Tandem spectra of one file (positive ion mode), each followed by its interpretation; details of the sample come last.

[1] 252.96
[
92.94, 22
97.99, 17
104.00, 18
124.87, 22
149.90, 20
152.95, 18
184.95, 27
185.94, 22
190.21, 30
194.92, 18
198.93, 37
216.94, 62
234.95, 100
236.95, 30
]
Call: Likely inorganic or metal-containing ion. It comes off at 230 s.

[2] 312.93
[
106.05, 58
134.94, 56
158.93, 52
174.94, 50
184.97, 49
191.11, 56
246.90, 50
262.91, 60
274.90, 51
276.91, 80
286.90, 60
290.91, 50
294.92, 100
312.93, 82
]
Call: Likely inorganic or metal-containing ion. It comes off at 234 s.

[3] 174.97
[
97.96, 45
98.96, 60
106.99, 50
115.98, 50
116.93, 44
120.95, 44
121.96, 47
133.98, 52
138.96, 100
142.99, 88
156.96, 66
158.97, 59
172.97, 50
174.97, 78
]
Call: Likely inorganic or metal-containing ion. It comes off at 239 s.

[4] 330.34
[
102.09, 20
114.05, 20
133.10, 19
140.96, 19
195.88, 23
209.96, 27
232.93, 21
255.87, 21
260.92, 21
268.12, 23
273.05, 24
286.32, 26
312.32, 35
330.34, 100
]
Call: Ion formula probably C20H44NO2+. It comes off at 320 s.

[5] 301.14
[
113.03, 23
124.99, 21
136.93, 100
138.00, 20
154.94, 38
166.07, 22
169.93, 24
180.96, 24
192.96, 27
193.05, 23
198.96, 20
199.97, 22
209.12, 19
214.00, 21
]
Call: Ion formula probably C16H22NaO4+. Another ion of the same compound would help confirm this. It comes off at 400 s.

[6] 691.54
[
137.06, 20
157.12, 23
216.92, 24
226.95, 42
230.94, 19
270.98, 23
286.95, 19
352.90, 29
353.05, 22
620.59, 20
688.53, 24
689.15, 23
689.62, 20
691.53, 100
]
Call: Likely inorganic or metal-containing ion. It comes off at 708 s.

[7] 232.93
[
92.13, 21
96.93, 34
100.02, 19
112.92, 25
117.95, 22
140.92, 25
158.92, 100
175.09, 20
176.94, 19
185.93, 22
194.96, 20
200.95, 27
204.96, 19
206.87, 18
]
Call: Likely inorganic or metal-containing ion. It comes off at 798 s.

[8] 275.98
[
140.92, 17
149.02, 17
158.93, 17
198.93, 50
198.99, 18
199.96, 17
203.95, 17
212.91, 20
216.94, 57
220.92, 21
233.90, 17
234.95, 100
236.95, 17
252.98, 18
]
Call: Likely inorganic or metal-containing ion. It comes off at 813 s.

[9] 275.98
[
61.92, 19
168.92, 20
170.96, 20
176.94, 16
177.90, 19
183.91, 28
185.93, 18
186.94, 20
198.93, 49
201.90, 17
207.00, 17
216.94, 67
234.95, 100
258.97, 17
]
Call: Likely inorganic or metal-containing ion. It comes off at 814 s.

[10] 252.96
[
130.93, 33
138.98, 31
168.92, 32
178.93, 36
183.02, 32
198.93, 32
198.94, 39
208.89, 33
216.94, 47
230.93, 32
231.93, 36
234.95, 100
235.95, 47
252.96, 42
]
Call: Likely inorganic or metal-containing ion. It comes off at 816 s.

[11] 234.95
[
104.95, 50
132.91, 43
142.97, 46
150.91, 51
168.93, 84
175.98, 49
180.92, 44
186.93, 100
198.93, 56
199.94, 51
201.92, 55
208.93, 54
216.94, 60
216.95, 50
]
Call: Likely inorganic or metal-containing ion. It comes off at 818 s.

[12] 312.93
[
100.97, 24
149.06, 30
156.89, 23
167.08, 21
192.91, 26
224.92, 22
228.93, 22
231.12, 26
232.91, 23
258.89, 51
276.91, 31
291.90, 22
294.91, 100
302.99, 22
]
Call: Likely inorganic or metal-containing ion. It comes off at 820 s.

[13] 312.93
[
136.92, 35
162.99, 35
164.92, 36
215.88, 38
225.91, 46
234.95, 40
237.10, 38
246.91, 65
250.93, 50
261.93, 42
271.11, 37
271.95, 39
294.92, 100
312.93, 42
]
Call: Likely inorganic or metal-containing ion. It comes off at 822 s.

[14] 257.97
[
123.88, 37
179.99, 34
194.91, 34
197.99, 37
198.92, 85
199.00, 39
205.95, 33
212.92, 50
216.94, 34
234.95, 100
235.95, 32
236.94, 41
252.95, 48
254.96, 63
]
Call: Likely inorganic or metal-containing ion. It comes off at 824 s.

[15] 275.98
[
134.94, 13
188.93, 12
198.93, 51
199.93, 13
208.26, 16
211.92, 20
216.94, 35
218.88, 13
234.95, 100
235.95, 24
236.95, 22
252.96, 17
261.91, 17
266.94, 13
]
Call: Likely inorganic or metal-containing ion. It comes off at 826 s.

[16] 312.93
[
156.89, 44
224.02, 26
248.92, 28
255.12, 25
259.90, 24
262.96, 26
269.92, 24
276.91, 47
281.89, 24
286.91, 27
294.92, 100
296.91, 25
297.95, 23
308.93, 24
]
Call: Likely inorganic or metal-containing ion. It comes off at 829 s.

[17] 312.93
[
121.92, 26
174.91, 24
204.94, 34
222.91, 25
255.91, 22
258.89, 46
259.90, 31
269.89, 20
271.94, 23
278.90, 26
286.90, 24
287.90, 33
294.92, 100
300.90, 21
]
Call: Likely inorganic or metal-containing ion. It comes off at 832 s.

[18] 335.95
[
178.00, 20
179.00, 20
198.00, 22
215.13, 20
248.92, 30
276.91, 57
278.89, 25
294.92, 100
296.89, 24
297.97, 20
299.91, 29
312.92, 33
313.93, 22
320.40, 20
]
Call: Likely inorganic or metal-containing ion. It comes off at 832 s.

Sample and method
Species named by the depositors: Bryozoan and Tunicates
MS platform: maXis
Preparation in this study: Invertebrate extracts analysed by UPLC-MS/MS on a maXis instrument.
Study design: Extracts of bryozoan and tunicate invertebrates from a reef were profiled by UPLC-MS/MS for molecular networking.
Material: invertebrate extract (bryozoan or tunicate)
Method: UPLC-MS/MS, maXis
Data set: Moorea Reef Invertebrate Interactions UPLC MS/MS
Tags: SILAC, Yeast
